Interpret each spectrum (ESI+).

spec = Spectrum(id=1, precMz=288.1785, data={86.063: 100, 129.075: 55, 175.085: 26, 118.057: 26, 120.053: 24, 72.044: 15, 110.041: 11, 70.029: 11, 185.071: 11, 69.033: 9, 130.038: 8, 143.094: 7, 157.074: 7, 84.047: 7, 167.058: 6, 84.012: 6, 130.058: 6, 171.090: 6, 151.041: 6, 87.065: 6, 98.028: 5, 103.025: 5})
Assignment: Probably not a sample metabolite as such: magnesium adduct ion, MgC11H26N3O4+. Estimated probability 0.55. Elutes at 143 s.

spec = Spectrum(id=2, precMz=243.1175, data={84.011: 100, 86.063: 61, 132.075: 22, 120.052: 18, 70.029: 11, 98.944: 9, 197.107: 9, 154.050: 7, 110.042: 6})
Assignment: By mass alone: 70.029 C3H4NO+. Elutes at 149 s.

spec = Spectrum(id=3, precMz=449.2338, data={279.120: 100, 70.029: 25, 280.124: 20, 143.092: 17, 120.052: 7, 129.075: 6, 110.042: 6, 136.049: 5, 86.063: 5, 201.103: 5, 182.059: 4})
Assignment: By mass alone: 143.092 C5H11N4O+, 70.029 C3H4NO+. Elutes at 149 s.

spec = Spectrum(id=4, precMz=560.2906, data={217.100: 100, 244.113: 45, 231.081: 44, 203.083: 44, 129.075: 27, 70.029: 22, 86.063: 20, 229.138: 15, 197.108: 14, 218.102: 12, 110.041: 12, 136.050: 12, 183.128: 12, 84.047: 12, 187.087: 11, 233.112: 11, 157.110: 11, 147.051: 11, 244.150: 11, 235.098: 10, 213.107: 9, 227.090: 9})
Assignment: By mass alone: 70.029 C3H4NO+. Elutes at 152 s.

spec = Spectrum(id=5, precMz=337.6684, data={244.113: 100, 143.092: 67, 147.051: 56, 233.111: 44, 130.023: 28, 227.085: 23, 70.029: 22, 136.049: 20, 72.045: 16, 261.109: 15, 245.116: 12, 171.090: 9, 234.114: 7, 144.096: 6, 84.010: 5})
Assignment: By mass alone: 72.045 C3H6NO+, 70.029 C3H4NO+. Elutes at 153 s.

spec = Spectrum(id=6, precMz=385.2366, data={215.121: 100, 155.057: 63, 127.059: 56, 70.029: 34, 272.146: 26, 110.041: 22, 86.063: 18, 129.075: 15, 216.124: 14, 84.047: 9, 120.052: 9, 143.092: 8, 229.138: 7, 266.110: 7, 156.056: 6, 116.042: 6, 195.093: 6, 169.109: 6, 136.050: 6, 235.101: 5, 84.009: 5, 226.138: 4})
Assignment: By mass alone: 156.056 C9H6N3+, 143.092 C5H11N4O+, 70.029 C3H4NO+. Elutes at 160 s.

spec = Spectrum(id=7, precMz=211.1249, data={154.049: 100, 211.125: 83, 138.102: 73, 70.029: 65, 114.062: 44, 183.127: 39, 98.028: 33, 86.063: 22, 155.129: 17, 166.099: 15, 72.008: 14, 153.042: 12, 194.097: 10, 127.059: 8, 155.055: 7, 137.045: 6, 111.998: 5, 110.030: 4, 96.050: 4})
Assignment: No confident match or formula. Elutes at 161 s.

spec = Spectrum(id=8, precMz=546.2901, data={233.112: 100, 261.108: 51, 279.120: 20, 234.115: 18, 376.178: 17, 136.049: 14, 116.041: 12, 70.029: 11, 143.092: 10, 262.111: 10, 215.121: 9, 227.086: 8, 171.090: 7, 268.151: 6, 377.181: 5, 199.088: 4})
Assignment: By mass alone: 143.092 C5H11N4O+, 70.029 C3H4NO+. Elutes at 163 s.

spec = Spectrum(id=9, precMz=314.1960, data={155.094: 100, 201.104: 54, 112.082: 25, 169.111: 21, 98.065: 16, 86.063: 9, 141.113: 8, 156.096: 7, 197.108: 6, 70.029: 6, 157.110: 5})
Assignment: By mass alone: 141.113 C6H13N4+, 70.029 C3H4NO+. Elutes at 163 s.

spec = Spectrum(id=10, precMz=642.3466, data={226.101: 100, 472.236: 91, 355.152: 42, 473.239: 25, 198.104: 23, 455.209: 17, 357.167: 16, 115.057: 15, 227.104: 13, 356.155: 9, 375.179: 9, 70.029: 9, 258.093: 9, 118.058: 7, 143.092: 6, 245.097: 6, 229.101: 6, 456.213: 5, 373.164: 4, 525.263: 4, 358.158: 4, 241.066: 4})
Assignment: By mass alone: 143.092 C5H11N4O+, 70.029 C3H4NO+. Elutes at 164 s.

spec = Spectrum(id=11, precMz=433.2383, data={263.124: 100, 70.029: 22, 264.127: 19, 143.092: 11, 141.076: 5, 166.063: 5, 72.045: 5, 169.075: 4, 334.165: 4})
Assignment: By mass alone: 143.092 C5H11N4O+, 70.029 C3H4NO+. Elutes at 167 s.

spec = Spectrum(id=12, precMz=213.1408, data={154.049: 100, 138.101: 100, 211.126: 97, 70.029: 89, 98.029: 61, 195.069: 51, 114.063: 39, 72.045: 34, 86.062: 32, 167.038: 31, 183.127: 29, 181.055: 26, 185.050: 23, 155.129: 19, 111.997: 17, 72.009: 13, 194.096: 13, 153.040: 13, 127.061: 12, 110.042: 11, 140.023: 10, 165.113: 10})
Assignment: Unassigned. Elutes at 168 s.

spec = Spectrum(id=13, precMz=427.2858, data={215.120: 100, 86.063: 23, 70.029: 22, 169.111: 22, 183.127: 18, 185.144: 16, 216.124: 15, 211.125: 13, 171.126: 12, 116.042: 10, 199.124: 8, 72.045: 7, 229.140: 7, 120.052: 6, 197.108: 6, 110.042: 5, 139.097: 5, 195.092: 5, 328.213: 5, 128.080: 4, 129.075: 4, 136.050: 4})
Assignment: By mass alone: 72.045 C3H6NO+, 70.029 C3H4NO+. Elutes at 172 s.

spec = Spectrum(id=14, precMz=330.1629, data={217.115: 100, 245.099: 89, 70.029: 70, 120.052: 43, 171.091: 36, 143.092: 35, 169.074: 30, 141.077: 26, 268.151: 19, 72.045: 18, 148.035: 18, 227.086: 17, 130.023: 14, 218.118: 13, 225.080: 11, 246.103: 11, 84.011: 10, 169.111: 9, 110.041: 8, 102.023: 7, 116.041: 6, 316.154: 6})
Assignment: By mass alone: 143.092 C5H11N4O+, 141.077 C5H9N4O+, 72.045 C3H6NO+, 70.029 C3H4NO+. Elutes at 172 s.

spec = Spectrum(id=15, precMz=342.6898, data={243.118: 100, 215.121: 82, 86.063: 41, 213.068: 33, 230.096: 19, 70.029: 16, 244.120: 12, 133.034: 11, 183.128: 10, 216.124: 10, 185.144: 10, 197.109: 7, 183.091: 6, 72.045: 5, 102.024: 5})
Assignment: By mass alone: 72.045 C3H6NO+, 70.029 C3H4NO+. Elutes at 173 s.

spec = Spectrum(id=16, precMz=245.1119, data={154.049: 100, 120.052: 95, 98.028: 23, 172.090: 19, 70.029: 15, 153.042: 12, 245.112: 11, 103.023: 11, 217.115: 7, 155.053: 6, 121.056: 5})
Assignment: Losses from the precursor: C3H9NO2 to 154.049. By mass alone: 70.029 C3H4NO+. Elutes at 175 s.

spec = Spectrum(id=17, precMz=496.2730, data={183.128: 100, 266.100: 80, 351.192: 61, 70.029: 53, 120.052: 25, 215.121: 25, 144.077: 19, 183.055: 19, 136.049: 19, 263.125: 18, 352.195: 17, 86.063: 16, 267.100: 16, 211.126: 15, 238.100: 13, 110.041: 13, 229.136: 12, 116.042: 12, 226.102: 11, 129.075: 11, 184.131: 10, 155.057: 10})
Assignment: By mass alone: 144.077 C5H10N3O2+, 70.029 C3H4NO+. Elutes at 176 s.

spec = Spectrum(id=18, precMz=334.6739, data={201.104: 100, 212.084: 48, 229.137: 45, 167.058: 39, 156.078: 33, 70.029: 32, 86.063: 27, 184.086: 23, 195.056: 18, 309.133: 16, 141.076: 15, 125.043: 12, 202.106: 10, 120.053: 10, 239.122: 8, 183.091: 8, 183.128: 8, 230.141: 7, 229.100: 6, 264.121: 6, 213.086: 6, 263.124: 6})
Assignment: By mass alone: 70.029 C3H4NO+. Elutes at 178 s.

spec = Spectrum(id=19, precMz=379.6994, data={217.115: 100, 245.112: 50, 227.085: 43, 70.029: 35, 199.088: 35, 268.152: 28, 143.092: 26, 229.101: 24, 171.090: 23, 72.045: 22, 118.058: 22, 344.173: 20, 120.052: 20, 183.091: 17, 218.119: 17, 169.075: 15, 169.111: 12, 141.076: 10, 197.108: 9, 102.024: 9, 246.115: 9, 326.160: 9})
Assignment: By mass alone: 143.092 C5H11N4O+, 70.029 C3H4NO+. Elutes at 190 s.

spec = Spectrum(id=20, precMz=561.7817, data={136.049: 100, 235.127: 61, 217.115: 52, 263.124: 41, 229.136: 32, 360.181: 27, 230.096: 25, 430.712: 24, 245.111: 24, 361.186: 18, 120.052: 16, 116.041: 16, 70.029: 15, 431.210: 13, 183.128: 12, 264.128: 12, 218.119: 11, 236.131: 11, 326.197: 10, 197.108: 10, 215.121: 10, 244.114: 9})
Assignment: By mass alone: 70.029 C3H4NO+. Elutes at 198 s.

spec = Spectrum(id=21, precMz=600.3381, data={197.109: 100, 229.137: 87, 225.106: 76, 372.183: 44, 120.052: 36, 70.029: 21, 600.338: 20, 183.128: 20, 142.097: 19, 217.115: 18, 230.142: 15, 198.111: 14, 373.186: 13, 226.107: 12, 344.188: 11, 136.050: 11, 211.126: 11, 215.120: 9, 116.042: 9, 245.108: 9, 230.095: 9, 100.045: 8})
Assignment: By mass alone: 142.097 C6H12N3O+, 70.029 C3H4NO+. Elutes at 199 s.

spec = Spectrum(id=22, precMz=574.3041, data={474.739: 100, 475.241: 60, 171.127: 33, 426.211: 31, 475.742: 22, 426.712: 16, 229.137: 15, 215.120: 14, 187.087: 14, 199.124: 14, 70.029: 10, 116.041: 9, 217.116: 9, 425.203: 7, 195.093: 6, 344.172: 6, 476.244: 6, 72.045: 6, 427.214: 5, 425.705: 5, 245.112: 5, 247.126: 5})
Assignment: By mass alone: 72.045 C3H6NO+, 70.029 C3H4NO+. Elutes at 202 s.

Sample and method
Species: Staphylococcus sp.
Instrument: impact HD
Run details: medium: TSB; material: culture extract of skin isolate; setting: human skin isolate; extract: SPE HLB, 100% MeOH elution
Data set: Human Skin Microbiome Isolates
